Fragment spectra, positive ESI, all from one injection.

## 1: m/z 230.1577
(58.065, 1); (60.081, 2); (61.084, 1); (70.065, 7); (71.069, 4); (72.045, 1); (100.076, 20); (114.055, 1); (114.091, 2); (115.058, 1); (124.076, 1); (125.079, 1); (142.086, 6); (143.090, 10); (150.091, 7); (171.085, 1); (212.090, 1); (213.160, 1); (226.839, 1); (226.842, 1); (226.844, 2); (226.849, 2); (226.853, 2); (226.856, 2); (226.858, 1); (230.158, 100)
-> [M]+ of C11H21N2O3; best candidate, uncertain: Tmap, CC(C(=O)N1CCCC1C(=O)[O-])[N+](C)(C)C. What was isolated is the M+1 isotope of that ion. Collision energy 30.

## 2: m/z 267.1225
(55.018, 10) (C3H3O+); (60.081, 4); (73.028, 7) (C3H5O2+ (loss of C11H14O3)); (85.028, 14) (C4H5O2+ (loss of C10H14O3)); (96.044, 5); (101.023, 18) (C4H5O3+ (loss of C10H14O2)); (107.049, 7) (C7H7O+ (loss of C7H12O4)); (107.086, 6) (C8H11+ (loss of C6H8O5)); (121.065, 5) (C8H9O+ (loss of C6H10O4)); (124.039, 34); (131.085, 3) (C10H11+ (loss of C4H8O5)); (133.065, 4) (C9H9O+ (loss of C5H10O4)); (144.102, 6); (147.080, 4) (C10H11O+ (loss of C4H8O4)); (149.096, 33) (C10H13O+ (loss of C4H6O4)); (151.039, 6) (C8H7O3+ (loss of C6H12O2)); (153.054, 3) (C8H9O3+ (loss of C6H10O2)); (161.096, 4) (C11H13O+ (loss of C3H6O4)); (163.112, 7) (C11H15O+ (loss of C3H4O4)); (165.055, 18) (C9H9O3+ (loss of C5H10O2)); (175.112, 4) (C12H15O+ (loss of C2H4O4)); (185.096, 5) (C13H13O+ (loss of CH6O4)); (189.091, 19) (C12H13O2+ (loss of C2H6O3)); (193.050, 5) (C10H9O4+ (loss of C4H10O)); (203.107, 39) (C13H15O2+ (loss of CH2O2 + H2O)); (205.122, 3) (C13H17O2+ (loss of CH2O3)); (207.101, 19) (C12H15O3+ (loss of C2H4O2)); (208.060, 16); (211.060, 10) (C10H11O5+ (loss of C4H8)); (221.117, 16) (C13H17O3+ (loss of CH2O2)); (226.841, 3); (226.855, 5); (226.858, 3); (231.101, 22) (C14H15O3+ (loss of 2 H2O)); (249.112, 21) (C14H17O4+ (loss of H2O)); (267.121, 100) (C14H19O5+ precursor)
-> Ion formula probably C14H19O5+. Collision energy 30.

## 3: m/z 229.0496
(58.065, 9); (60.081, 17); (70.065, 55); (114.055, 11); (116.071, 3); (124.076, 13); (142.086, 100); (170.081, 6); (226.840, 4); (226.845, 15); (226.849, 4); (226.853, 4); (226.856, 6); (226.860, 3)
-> Low-mass fragments fit 124.076 C7H10NO+, 114.055 C5H8NO2+, 70.065 C4H8N+, 60.081 C3H10N+, 58.065 C3H8N+. No confident formula. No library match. Collision energy 30.

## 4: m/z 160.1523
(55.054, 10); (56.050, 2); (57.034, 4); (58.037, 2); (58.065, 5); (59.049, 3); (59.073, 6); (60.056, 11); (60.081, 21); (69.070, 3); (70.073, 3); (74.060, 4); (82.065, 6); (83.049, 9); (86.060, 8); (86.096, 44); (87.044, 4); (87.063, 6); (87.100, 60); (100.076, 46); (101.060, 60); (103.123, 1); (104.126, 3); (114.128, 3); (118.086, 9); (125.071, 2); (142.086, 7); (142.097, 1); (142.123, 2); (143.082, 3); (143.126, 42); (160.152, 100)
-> Ion formula C8H19N2O+; adduct and structure open. What was isolated is the M+1 isotope of that ion. Collision energy 30.

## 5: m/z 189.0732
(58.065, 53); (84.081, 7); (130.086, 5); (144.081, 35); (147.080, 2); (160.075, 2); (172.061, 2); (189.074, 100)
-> Low-mass fragments fit 84.081 C5H10N+, 58.065 C3H8N+. No confident formula. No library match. Collision energy 30.

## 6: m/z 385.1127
(76.022, 5); (84.044, 11); (88.039, 4); (103.054, 7) (C8H7+); (118.032, 4); (122.027, 27); (123.044, 15) (C7H7O2+); (130.050, 41); (131.049, 23) (C9H7O+); (138.010, 9); (142.078, 8); (147.044, 7) (C9H7O2+); (149.060, 82) (C9H9O2+); (152.062, 5); (163.075, 5) (C10H11O2+); (164.038, 15); (169.065, 7) (C12H9O+); (170.073, 14) (C12H10O+•); (177.046, 15); (187.031, 8); (191.070, 16) (C11H11O3+ (loss of C6H10O7)); (191.143, 5) (C13H19O+ (loss of C4H2O9)); (204.057, 28) (C15H8O+•); (205.041, 75); (209.081, 100) (C11H13O4+ (loss of C6H8O6)); (209.115, 7); (209.128, 4); (209.153, 7); (222.068, 5); (226.839, 8); (226.845, 7); (226.849, 16); (226.854, 23); (226.857, 6); (308.051, 4); (324.326, 4)
-> Ion formula probably C17H21O10+. Collision energy 30.
Structure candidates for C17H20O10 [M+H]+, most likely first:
  O=C1CCC(Cc2ccc(OC3OC(C(=O)O)C(O)C(O)C3O)c(O)c2)O1, p=7%
  COc1cc(C=CC(C)=O)c(O)cc1OC1OC(C(=O)O)C(O)C(O)C1O, p=4%
  other, p=89%

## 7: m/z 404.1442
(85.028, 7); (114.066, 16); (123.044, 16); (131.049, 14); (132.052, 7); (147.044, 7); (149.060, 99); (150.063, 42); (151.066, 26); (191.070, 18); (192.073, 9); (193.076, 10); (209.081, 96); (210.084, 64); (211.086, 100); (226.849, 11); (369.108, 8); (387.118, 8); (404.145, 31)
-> Low-mass fragments fit 123.044 C7H7O2+, 114.066 C4H8N3O+, 85.028 C4H5O2+. No confident formula. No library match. Collision energy 30.

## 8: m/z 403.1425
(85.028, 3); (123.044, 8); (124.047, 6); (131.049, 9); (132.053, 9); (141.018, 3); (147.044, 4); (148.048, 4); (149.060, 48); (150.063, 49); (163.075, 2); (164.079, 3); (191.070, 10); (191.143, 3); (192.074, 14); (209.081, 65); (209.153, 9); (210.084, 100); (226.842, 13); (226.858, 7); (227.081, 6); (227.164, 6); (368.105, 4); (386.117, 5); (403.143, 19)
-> Ion formula C17H24NO10+; adduct and structure open. What was isolated is the M+1 isotope of that ion. Collision energy 30.

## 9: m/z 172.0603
(57.070, 2); (70.065, 8) (C4H8N+ (loss of C3H2O4)); (72.044, 6) (C3H6NO+ (loss of C4H4O3)); (72.081, 7) (C4H10N+ (loss of C3O4)); (84.044, 51) (C4H6NO+ (loss of C3H4O3)); (98.096, 8); (100.076, 5) (C5H10NO+ (loss of C2O3)); (101.079, 4); (102.055, 14) (C4H8NO2+ (loss of C3H2O2)); (112.087, 4); (114.091, 53); (126.091, 11); (130.050, 100) (C5H8NO3+ (loss of C2H2O)); (130.086, 4); (144.066, 4) (C6H10NO3+ (loss of CO)); (154.105, 3); (155.118, 5); (172.061, 9) (C7H10NO4+ precursor)
-> [M+H-H2O]+ of C7H11NO5; best candidate, uncertain: N-acetyl-dl-glutamic acid, CC(=O)NC(CCC(=O)O)C(=O)O. Collision energy 30.
Structure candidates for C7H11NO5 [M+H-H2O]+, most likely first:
  N-acetyl-dl-glutamic acid, CC(=O)NC(CCC(=O)O)C(=O)O, p=61%
  other, p=39%

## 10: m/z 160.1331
(55.054, 2) (C4H7+ (loss of C4H11NO2)); (57.034, 1) (C3H5O+ (loss of C5H13NO)); (58.065, 4) (C3H8N+ (loss of C5H10O2)); (59.049, 1) (C3H7O+ (loss of C5H11NO)); (59.073, 5); (60.056, 1); (60.081, 16) (C3H10N+ (loss of C5H8O2)); (82.065, 1) (C5H8N+ (loss of C3H10O2)); (83.049, 1) (C5H7O+ (loss of C3H11NO)); (86.060, 1) (C4H8NO+ (loss of C4H10O)); (86.097, 7) (C5H12N+ (loss of C3H6O2)); (87.044, 1) (C4H7O2+ (loss of C4H11N)); (87.064, 1); (87.100, 10); (100.076, 6) (C5H10NO+ (loss of C3H8O)); (101.060, 7) (C5H9O2+ (loss of C3H9N)); (114.128, 1) (C7H16N+ (loss of CH2O2)); (118.086, 1) (C5H12NO2+ (loss of C3H6)); (142.086, 2); (143.126, 7); (160.133, 100) (C8H18NO2+ precursor)
-> Ion formula C8H18NO2+; adduct and structure open. A better scan would help confirm this. Collision energy 30.

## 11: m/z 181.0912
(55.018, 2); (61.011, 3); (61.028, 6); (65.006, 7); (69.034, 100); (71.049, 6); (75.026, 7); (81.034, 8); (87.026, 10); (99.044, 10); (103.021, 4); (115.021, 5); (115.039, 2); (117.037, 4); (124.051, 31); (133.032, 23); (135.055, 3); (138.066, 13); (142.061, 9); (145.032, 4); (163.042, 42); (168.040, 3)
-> Low-mass fragments fit 61.028 C2H5O2+. No confident formula. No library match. Collision energy 30.

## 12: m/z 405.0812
(85.028, 3); (113.023, 2); (141.018, 4); (150.063, 2); (157.065, 10) (C11H9O+); (185.060, 13) (C12H9O2+); (210.084, 3); (211.086, 3); (212.089, 2); (226.840, 5); (226.845, 4); (226.849, 7); (226.853, 6); (226.856, 6); (229.049, 100) (C13H9O4+ (loss of C6H8O6)); (229.097, 17); (405.082, 3) (C19H17O10+ precursor)
-> Likely formula C19H16O10 ([M+H]+, ion C19H17O10+). Collision energy 30.
Structure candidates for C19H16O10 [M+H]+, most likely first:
  urolithin A 8-O-glucuronide, O=C(O)C1OC(Oc2ccc3c(c2)c(=O)oc2cc(O)ccc23)C(O)C(O)C1O, p=22%
  O=C(O)C1OC(Oc2ccc3c(c2)oc(=O)c2cc(O)ccc23)C(O)C(O)C1O, p=17%
  other, p=61%

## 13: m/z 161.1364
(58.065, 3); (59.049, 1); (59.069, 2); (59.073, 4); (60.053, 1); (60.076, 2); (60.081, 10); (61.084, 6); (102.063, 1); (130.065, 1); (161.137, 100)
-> Ion formula C8H18NO2+; adduct and structure open. What was isolated is the M+1 isotope of that ion. Collision energy 30.

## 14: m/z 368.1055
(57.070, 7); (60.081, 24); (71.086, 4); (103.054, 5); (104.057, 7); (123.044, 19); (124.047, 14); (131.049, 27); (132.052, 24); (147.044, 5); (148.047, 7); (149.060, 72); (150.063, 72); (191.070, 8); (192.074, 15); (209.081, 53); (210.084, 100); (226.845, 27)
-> Ion formula probably C17H19O9+. What was isolated is the M+1 isotope of that ion. Collision energy 30.

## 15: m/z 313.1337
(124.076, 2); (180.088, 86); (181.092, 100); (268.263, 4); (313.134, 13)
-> Ion formula C12H18N5O5+; adduct and structure open. What was isolated is the M+1 isotope of that ion. Collision energy 30.

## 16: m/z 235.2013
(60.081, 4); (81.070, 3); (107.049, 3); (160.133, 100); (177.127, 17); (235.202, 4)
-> Low-mass fragments fit 160.133 C8H18NO2+. Candidate ion formulas, none certain: C11H27N2O3+ (score 0.65, explains 71%). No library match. Collision energy 30.
